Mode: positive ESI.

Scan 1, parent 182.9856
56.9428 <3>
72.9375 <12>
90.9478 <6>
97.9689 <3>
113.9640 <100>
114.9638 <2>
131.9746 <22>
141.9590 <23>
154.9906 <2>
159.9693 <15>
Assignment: Likely inorganic or metal-containing ion. tR 0.1 min.

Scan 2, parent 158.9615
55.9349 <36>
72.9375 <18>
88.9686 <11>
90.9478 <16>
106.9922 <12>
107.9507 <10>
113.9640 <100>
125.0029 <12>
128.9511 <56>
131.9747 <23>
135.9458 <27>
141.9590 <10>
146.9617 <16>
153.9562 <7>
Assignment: Likely inorganic or metal-containing ion. tR 0.1 min.

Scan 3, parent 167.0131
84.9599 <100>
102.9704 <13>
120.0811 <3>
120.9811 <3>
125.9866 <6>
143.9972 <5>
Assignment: Likely inorganic or metal-containing ion. tR 0.1 min.

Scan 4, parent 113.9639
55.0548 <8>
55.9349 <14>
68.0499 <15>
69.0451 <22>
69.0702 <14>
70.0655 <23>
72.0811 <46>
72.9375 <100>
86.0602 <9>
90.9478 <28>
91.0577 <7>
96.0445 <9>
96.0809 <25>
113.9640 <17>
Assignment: Reads as iron adduct ion (FeC2H4NO+). This scan alone may not settle the call. tR 0.1 min.

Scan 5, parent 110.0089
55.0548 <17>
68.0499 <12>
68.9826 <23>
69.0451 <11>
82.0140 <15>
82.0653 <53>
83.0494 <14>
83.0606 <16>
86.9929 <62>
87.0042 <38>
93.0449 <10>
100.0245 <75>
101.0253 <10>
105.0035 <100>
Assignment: Reads as magnesium adduct ion (MgC3H4NO2+). tR 0.1 min.

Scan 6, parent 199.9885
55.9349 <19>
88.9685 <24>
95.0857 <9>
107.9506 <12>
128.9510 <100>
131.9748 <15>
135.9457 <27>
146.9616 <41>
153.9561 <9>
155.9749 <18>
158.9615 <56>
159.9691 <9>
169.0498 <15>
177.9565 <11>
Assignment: Likely inorganic or metal-containing ion. tR 0.1 min.

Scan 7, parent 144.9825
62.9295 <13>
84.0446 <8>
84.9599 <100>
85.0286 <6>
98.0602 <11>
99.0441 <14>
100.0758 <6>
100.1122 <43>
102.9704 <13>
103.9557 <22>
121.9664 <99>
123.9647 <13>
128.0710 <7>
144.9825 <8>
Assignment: Likely inorganic or metal-containing ion. This scan alone may not settle the call. tR 0.1 min.

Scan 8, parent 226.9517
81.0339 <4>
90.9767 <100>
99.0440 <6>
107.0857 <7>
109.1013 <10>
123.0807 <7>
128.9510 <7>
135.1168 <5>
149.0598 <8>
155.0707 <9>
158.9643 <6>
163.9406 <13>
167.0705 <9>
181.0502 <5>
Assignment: Likely inorganic or metal-containing ion. tR 0.1 min.

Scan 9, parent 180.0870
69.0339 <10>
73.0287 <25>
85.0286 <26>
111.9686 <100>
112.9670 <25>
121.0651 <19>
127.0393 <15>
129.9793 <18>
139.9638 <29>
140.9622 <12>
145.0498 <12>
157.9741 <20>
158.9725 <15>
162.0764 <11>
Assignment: Likely formula C6H10O5 ([M+NH4]+, ion C6H14NO5+). Much of the strong signal is not assigned to this ion. tR 0.1 min.

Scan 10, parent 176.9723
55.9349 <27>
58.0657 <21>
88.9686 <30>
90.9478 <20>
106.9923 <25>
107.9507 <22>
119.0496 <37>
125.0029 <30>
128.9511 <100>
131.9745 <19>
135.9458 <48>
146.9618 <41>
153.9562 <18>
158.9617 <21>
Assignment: Reads as iron adduct ion (FeC3H7NO4+). tR 0.1 min.

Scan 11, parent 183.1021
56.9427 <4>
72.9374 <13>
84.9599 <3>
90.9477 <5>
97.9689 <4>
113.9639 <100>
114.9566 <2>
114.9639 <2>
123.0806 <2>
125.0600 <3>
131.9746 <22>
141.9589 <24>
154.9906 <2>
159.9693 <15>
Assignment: Likely inorganic or metal-containing ion. tR 0.1 min.

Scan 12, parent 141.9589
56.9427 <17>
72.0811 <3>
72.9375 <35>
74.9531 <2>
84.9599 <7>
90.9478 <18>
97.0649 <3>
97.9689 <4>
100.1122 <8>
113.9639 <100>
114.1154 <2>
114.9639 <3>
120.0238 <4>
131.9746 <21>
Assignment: Likely inorganic or metal-containing ion. tR 0.2 min.

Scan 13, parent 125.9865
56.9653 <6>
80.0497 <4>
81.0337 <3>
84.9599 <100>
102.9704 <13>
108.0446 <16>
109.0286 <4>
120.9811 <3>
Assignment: Reads as calcium adduct ion (CaC3H4NO2+). tR 0.2 min.

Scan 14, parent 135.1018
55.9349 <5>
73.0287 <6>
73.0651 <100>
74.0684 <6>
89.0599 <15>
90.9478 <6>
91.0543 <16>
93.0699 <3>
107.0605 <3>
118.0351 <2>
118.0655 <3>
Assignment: [M+H]+ of C6H14O3, probably 2-(2-Ethoxyethoxy)ethanol, CCOCCOCCO. Likely class: Organooxygen compounds. This scan alone may not settle the call. tR 0.2 min.
Ranked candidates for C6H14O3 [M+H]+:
  2-(2-Ethoxyethoxy)ethanol, CCOCCOCCO 74%
  not listed 26%
Fragment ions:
  89.0599 C4H9O2+
  73.0651 C4H9O+ (*CCOCC)
  73.0287 C3H5O2+

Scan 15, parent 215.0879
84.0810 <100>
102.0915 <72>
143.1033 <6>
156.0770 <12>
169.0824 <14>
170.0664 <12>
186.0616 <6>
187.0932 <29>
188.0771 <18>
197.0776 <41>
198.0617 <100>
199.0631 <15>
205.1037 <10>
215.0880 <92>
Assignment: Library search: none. No confident formula. Neutral losses: NH3 to 198.0617, H2O to 197.0776, HCN to 188.0771, CO to 187.0932. tR 0.2 min.

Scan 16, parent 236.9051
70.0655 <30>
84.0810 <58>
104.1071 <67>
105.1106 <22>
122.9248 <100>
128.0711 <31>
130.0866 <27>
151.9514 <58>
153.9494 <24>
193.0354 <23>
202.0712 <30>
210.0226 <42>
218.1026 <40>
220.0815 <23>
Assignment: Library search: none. No confident formula. tR 0.2 min.

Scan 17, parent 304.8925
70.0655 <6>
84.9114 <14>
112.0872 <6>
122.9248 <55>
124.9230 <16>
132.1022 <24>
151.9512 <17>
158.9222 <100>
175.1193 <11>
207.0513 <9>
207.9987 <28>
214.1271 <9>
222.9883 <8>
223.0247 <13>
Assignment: Likely inorganic or metal-containing ion. This scan alone may not settle the call. tR 0.2 min.

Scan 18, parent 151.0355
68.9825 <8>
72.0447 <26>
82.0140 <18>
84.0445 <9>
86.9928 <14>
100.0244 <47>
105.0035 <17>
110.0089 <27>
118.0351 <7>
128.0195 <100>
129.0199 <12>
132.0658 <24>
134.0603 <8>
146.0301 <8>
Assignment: Reads as magnesium adduct ion (MgC5H7N2O2+). tR 0.2 min.

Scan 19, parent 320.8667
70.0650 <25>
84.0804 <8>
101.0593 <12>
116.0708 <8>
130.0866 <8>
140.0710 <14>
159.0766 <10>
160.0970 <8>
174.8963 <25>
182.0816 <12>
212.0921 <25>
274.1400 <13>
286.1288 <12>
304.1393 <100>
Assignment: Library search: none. No confident formula. Fragments with one fitting formula: 116.0708 C5H10NO2+, 84.0804 C5H10N+, 70.0650 C4H8N+. Possible markers: 70.0650 (proline immonium). tR 0.2 min.

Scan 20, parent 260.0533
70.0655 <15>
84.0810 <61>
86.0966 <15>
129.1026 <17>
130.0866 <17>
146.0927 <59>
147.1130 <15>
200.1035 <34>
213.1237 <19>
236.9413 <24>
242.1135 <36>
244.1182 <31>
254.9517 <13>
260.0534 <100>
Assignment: Tentative composition C6H15NO8P+. This scan alone may not settle the call. tR 0.3 min.

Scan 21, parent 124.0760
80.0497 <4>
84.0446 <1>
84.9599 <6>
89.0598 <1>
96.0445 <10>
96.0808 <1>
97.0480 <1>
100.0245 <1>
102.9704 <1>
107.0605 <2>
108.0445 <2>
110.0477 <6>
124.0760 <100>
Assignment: Likely formula C7H9NO ([M+H]+, ion C7H10NO+). tR 0.3 min.
Fragment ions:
  124.0760 C7H10NO+ precursor
  108.0445 C6H6NO+
  96.0808 C6H10N+
  96.0445 C5H6NO+
  84.0446 C4H6NO+
  80.0497 C5H6N+

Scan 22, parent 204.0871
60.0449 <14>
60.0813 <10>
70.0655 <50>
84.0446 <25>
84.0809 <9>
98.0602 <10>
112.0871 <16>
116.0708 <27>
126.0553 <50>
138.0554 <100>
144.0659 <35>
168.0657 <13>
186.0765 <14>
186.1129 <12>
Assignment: [M+H-H2O]+ of C8H15NO6; probably N-acetylglucosamine, CC(=O)NC1C(O)OC(CO)C(O)C1O or a near isomer. Likely class: Organooxygen compounds. tR 0.3 min.
Ranked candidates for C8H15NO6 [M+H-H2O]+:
  N-acetylglucosamine, CC(=O)NC1C(O)OC(CO)C(O)C1O 43%
  N-Acetyl-D-Mannosamine, CC(=O)NC(C=O)C(O)C(O)C(O)CO 5%
  CC(=O)NC1C(O)C(O)OC(CO)C1O 4%
  not listed 48%
Fragment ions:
  186.0765 C8H12NO4+
  168.0657 C8H10NO3+
  144.0659 C6H10NO3+
  138.0554 C7H8NO2+
  126.0553 C6H8NO2+
  116.0708 C5H10NO2+
  98.0602 C5H8NO+
  84.0809 C5H10N+
  84.0446 C4H6NO+
  70.0655 C4H8N+
  60.0813 C3H10N+
  60.0449 C2H6NO+

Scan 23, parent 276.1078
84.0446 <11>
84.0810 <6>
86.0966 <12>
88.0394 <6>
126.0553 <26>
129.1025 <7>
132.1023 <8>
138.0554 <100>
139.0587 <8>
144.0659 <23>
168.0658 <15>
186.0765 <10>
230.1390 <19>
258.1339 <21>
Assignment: [M+H-H2O]+ of C11H19NO8; best candidate, uncertain: N-Acetylmuramic Acid, CC(=O)NC1C(O)OC(CO)C(O)C1OC(C)C(=O)O. Likely class: Organooxygen compounds. tR 0.4 min.
Ranked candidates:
  N-Acetylmuramic Acid, CC(=O)NC1C(O)OC(CO)C(O)C1OC(C)C(=O)O as [M+H-H2O]+ 69%
  CC(O)=NC1C2OCC(O2)C(O)C1OC(C)C(=O)O as [M+H]+ 17%
  not listed 14%
Fragment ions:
  186.0765 C8H12NO4+
  168.0658 C8H10NO3+
  144.0659 C6H10NO3+
  138.0554 C7H8NO2+
  132.1023 C6H14NO2+
  126.0553 C6H8NO2+
  88.0394 C3H6NO2+
  86.0966 C5H12N+
  84.0810 C5H10N+
  84.0446 C4H6NO+

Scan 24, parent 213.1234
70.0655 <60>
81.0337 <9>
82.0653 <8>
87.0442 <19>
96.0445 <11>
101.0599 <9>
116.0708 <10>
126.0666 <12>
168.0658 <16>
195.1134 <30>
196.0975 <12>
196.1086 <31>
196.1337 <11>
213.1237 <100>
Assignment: Likely formula C10H16N2O3 ([M+H]+, ion C10H17N2O3+). Likely class: Carboxylic acids and derivatives. tR 0.4 min.
Fragment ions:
  213.1237 C10H17N2O3+ precursor
  196.0975 C10H14NO3+
  195.1134 C10H15N2O2+
  168.0658 C8H10NO3+
  116.0708 C5H10NO2+
  101.0599 C5H9O2+
  96.0445 C5H6NO+
  87.0442 C4H7O2+
  82.0653 C5H8N+
  81.0337 C5H5O+
  70.0655 C4H8N+

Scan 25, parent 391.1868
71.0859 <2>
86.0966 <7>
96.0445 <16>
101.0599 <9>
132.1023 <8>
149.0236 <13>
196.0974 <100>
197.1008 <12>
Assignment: Tentative composition C20H27N2O6+. tR 0.4 min.
Fragment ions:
  196.0974 C10H14NO3+
  149.0236 C8H5O3+
  132.1023 C6H14NO2+
  101.0599 C5H9O2+
  96.0445 C5H6NO+
  86.0966 C5H12N+

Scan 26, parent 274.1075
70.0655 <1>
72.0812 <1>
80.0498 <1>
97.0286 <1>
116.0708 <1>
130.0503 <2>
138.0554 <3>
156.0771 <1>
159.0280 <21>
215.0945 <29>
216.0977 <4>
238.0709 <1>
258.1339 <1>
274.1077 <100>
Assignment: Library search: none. No confident formula. Fragments with one fitting formula: 138.0554 C7H8NO2+, 130.0503 C5H8NO3+. tR 0.4 min.

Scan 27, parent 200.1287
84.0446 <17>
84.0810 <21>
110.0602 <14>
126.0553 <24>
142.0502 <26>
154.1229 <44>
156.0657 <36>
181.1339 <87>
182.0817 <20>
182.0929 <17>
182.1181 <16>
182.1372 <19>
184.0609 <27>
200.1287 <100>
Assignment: Likely formula C10H17NO3 ([M+H]+, ion C10H18NO3+). tR 0.4 min.
Fragment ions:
  200.1287 C10H18NO3+ precursor
  182.1181 C10H16NO2+
  156.0657 C7H10NO3+
  154.1229 C9H16NO+
  142.0502 C6H8NO3+
  126.0553 C6H8NO2+
  110.0602 C6H8NO+
  84.0810 C5H10N+
  84.0446 C4H6NO+

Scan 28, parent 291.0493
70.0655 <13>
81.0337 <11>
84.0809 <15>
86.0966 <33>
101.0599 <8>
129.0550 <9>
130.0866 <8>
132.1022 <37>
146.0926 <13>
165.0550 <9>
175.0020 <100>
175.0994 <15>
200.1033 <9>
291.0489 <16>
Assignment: Tentatively Deoxyinosine, O=c1[nH]cnc2c1ncn2C1CC(O)C(CO)O1 or a related isomer (C10H12N4O4, [M+K]+). Another ion of the same compound would help confirm this. tR 0.4 min.
Fragment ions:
  291.0489 C10H12KN4O4+ precursor
  129.0550 C6H9O3+
  101.0599 C5H9O2+
  84.0809 C5H10N+
  81.0337 C5H5O+
  70.0655 C4H8N+

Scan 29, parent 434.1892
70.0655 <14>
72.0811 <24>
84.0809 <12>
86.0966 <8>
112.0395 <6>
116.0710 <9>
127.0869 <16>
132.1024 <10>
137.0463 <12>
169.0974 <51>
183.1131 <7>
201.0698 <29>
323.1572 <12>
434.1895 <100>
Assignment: Likely formula C17H31N5O4S2 ([M+H]+, ion C17H32N5O4S2+). This scan alone may not settle the call. tR 0.4 min.
Fragment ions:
  434.1895 C17H32N5O4S2+ precursor
  323.1572 C12H27N4O2S2+
  183.1131 C9H15N2O2+
  169.0974 C8H13N2O2+
  132.1024 C6H14NO2+
  127.0869 C6H11N2O+
  116.0710 C5H10NO2+
  112.0395 C5H6NO2+
  86.0966 C5H12N+
  84.0809 C5H10N+
  72.0811 C4H10N+
  70.0655 C4H8N+

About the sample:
Organism: Homo sapiens
MS platform: Q Exactive
Study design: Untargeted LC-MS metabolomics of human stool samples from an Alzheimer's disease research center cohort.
Material: stool
Title: U19 Stanford ADRC Samples
Keywords: metabolomics, stool samples
